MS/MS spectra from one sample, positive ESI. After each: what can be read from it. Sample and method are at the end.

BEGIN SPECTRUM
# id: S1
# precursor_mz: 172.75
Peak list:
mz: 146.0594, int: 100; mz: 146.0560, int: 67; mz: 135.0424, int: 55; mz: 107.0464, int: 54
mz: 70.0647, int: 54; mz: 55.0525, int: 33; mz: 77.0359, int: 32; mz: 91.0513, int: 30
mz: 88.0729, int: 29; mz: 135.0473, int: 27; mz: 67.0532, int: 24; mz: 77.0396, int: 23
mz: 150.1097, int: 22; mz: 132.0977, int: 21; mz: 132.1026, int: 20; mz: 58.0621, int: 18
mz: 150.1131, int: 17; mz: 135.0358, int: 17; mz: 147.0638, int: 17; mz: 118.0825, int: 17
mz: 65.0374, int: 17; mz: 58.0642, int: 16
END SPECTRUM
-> Formula: undetermined. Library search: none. Observed at 282 s.

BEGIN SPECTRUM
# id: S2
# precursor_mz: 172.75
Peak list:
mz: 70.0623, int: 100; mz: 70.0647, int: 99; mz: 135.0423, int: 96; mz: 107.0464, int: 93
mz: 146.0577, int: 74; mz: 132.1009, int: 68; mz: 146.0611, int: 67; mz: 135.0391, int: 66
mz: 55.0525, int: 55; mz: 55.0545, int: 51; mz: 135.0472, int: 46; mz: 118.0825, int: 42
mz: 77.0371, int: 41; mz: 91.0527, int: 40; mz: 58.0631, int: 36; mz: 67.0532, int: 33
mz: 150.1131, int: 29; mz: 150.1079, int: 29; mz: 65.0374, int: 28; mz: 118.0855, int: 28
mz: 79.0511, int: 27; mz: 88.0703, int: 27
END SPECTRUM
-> Formula: undetermined. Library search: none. Observed at 283 s.

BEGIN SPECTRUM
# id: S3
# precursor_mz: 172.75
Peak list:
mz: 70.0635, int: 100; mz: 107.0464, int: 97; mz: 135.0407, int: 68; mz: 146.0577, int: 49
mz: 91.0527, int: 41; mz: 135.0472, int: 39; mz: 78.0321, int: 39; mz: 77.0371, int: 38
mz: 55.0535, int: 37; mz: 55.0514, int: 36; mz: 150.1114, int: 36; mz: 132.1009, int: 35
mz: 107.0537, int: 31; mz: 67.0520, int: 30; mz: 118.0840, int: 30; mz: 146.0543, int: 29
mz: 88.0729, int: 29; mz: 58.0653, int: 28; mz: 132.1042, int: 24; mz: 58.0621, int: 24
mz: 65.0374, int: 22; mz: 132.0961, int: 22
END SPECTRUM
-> Formula: undetermined. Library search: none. Observed at 284 s.

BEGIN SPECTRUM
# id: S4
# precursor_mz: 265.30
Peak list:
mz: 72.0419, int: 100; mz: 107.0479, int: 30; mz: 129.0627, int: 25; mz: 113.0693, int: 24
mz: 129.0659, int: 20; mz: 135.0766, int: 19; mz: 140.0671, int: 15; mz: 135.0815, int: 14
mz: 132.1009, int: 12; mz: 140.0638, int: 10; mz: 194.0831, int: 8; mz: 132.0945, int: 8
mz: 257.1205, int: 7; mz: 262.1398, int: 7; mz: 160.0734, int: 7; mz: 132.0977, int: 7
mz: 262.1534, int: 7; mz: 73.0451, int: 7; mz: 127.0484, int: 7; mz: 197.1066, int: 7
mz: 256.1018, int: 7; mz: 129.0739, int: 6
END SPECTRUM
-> Formula: undetermined. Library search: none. Observed at 285 s.

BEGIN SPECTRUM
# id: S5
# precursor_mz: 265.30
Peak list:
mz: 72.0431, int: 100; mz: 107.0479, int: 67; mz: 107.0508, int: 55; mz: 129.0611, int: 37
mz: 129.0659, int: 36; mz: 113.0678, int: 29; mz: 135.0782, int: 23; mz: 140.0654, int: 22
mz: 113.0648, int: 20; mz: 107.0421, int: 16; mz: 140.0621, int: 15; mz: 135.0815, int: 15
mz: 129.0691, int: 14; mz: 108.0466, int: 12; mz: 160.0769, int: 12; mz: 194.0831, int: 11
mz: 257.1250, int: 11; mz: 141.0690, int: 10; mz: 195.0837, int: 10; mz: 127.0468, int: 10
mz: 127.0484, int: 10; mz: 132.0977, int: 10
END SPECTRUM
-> Formula: undetermined. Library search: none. Observed at 284 s.

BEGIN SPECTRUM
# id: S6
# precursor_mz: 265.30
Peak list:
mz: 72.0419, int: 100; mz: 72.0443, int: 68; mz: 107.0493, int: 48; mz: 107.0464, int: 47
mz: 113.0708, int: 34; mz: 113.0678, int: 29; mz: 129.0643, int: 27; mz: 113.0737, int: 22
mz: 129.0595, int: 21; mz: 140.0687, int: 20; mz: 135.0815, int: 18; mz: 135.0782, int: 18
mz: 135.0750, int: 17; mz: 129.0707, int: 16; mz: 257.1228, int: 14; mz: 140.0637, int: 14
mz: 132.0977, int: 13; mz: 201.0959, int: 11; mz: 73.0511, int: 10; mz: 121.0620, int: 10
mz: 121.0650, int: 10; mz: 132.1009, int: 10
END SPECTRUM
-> Formula: undetermined. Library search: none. Observed at 283 s.

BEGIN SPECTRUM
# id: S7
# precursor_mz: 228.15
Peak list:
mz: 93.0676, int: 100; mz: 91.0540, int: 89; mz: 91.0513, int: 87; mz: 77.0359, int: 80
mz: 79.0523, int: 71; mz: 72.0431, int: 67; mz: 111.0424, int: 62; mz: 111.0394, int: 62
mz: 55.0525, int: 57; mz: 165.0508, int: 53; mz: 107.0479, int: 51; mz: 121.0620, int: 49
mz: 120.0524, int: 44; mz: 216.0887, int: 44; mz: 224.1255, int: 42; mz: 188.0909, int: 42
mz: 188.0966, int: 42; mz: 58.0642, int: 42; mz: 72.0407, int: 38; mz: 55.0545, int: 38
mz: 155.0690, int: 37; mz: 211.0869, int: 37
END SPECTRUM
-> Low-mass fragments fit 91.0540 C7H7+, 55.0545 C4H7+. Often a marker: 91.0540 (benzyl or tropylium); isomers are possible. Formula: undetermined. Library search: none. Observed at 284 s.

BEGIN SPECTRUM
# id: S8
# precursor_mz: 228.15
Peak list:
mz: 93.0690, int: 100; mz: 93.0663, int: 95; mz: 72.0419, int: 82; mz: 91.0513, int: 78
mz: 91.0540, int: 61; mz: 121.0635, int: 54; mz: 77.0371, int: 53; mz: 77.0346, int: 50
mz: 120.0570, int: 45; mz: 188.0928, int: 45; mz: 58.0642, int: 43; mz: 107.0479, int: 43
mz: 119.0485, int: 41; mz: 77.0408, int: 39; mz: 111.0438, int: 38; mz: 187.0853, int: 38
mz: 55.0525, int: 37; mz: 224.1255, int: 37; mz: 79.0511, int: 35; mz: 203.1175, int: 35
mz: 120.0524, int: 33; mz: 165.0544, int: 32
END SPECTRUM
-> Low-mass fragments fit 91.0540 C7H7+. Often a marker: 91.0540 (benzyl or tropylium); isomers are possible. Formula: undetermined. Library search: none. Observed at 285 s.

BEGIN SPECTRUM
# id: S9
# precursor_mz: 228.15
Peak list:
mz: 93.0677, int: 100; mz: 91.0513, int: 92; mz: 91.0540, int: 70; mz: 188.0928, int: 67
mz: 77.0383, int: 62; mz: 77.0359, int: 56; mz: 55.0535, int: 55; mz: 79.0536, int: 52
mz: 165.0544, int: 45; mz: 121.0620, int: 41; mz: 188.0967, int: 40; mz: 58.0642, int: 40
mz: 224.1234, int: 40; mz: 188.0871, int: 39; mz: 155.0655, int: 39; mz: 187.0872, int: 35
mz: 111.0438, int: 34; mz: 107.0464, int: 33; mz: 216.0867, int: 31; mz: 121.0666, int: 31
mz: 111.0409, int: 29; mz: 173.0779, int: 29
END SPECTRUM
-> Low-mass fragments fit 91.0540 C7H7+, 77.0383 C6H5+. Often a marker: 91.0540 (benzyl or tropylium); isomers are possible. Formula: undetermined. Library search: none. Observed at 282 s.

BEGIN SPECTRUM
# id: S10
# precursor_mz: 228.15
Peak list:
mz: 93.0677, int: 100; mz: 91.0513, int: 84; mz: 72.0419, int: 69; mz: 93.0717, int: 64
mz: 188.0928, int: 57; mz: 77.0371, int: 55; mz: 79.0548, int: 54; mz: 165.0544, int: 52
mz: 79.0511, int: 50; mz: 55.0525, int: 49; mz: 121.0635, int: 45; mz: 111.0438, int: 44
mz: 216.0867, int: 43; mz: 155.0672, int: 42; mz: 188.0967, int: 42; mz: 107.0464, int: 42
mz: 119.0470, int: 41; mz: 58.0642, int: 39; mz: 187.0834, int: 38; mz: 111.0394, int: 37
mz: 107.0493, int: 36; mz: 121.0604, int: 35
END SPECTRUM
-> Formula: undetermined. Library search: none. Observed at 283 s.

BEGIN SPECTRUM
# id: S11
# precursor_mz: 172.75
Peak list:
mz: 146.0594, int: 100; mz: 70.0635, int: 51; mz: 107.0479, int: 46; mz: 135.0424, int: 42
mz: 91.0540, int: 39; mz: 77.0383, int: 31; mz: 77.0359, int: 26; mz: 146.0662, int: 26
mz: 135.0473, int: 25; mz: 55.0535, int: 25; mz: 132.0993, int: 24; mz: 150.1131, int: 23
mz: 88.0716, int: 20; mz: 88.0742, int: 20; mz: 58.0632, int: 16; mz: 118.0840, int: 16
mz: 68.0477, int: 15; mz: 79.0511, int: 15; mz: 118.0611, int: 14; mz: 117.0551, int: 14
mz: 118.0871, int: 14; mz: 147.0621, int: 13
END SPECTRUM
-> Formula: undetermined. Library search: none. Observed at 281 s.

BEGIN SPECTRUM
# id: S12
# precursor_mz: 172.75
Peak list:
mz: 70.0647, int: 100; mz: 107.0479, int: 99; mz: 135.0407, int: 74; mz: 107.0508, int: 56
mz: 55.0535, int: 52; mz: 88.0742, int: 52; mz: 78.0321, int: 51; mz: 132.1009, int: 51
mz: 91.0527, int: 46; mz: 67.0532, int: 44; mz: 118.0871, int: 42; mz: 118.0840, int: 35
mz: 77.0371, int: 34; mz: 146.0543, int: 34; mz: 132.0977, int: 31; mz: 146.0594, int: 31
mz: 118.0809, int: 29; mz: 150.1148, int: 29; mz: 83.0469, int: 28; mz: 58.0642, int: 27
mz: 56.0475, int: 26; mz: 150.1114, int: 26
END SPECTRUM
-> Formula: undetermined. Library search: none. Observed at 285 s.

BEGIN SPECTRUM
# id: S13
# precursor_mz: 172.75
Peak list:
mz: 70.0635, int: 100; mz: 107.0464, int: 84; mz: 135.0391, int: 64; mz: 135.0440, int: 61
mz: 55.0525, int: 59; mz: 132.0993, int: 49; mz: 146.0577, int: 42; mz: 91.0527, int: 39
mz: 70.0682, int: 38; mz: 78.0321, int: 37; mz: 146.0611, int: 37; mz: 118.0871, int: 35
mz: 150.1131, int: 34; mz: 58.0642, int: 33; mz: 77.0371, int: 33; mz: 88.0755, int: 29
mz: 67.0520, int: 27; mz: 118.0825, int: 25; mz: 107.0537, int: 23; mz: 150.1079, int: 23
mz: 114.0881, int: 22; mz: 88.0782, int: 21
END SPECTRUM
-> Formula: undetermined. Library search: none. Observed at 285 s.

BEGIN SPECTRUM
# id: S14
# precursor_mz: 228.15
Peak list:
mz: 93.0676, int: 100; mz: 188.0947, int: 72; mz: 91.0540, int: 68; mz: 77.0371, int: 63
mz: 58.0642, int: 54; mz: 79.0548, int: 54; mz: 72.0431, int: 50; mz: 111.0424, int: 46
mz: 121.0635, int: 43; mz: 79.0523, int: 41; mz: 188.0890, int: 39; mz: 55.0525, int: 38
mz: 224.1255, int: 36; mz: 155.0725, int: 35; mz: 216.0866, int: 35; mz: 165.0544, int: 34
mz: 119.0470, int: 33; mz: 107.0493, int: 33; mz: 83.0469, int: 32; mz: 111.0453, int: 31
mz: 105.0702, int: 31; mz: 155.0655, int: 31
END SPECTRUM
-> Low-mass fragments fit 105.0702 C8H9+, 91.0540 C7H7+. Often a marker: 91.0540 (benzyl or tropylium); isomers are possible. Formula: undetermined. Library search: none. Observed at 283 s.

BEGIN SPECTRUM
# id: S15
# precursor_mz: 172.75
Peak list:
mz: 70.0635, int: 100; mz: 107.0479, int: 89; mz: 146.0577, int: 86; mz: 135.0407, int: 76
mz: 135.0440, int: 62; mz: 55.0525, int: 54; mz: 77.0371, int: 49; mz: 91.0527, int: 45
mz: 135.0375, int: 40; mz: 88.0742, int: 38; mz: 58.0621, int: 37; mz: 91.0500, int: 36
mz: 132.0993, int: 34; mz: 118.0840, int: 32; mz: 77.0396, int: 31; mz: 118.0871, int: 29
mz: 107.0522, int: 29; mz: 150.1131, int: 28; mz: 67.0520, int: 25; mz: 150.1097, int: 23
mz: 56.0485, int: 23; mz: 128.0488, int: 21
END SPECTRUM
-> Formula: undetermined. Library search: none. Observed at 283 s.

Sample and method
Species named by the depositors: Water
Run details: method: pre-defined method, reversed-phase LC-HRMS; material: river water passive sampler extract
